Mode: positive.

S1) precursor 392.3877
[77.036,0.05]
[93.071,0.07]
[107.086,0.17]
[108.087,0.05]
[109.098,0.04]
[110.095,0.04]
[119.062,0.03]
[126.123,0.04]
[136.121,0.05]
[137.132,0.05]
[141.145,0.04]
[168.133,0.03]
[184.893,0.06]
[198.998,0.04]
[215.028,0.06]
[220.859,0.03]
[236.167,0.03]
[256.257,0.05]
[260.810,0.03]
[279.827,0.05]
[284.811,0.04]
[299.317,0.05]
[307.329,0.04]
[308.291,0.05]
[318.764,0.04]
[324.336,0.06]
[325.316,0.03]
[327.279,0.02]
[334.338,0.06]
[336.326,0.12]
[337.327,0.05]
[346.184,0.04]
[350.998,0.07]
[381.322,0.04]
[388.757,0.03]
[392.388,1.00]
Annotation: Losses from the precursor: C4H8 to 336.326. By mass alone: 137.132 C10H17+, 107.086 C8H11+. tR 714 s.

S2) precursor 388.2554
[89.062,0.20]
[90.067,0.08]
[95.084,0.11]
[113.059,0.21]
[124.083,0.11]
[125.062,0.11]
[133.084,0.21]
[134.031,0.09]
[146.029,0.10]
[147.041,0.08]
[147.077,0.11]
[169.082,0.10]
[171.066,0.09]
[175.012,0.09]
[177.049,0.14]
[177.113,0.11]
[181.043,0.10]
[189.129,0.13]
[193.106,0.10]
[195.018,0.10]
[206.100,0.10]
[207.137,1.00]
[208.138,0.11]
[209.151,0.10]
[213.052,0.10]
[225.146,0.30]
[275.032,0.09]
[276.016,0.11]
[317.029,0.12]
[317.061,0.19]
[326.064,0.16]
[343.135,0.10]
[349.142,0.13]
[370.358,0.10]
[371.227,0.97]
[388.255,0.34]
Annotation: Ion formula probably C16H38NO9+. This spectrum alone may not be enough to confirm it. Confidence 0.68. tR 110 s.
Peak formulas, by exact mass: 388.255: C16H38NO9+ precursor | 371.227: C16H35O9+ loss of NH3 | 225.146: C13H21O3+ | 207.137: C13H19O2+ | 193.106: C8H17O5+ | 177.113: C8H17O4+ | 171.066: C8H11O4+ | 133.084: C6H13O3+ | 113.059: C6H9O2+
Candidates for C16H34O9 [M+NH4]+, with the chance of each: Octaethylene glycol, OCCOCCOCCOCCOCCOCCOCCOCCO: 34% | not listed: 66%

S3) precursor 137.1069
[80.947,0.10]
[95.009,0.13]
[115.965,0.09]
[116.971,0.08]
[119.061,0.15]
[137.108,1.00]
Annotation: Ion formula probably C8H13N2+. tR 794 s.

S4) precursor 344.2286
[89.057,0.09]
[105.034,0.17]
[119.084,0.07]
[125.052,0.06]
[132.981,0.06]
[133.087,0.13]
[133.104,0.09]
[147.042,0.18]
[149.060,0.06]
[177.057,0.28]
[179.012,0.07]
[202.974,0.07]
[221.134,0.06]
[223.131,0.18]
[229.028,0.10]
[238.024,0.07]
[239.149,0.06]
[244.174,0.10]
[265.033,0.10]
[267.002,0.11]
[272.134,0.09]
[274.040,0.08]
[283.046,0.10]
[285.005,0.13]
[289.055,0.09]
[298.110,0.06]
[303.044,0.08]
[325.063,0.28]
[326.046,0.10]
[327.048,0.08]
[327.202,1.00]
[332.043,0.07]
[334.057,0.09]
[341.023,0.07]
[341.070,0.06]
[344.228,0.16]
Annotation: Ion formula probably C14H34NO8+. This spectrum alone may not be enough to confirm it. Confidence 0.55. tR 103 s.
Peak formulas, by exact mass: 344.228: C14H34NO8+ precursor | 327.202: C14H31O8+ loss of NH3 | 272.134: C9H22NO8+ loss of C5H12 | 239.149: C10H23O6+ | 149.060: C9H9O2+ | 133.087: C6H13O3+ | 119.084: C9H11+ | 105.034: C7H5O+
Candidates for C14H30O8 [M+NH4]+, with the chance of each: heptaethylene glycol, OCCOCCOCCOCCOCCOCCOCCO: 51% | not listed: 49%

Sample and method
Source: Citrus sinensis
Acquired on: maXis 4G
Preparation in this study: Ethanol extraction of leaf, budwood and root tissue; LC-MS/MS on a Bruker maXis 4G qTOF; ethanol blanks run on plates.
This injection: extract: ethanol; strain: Hamlin scion; material: Leaf
Dataset: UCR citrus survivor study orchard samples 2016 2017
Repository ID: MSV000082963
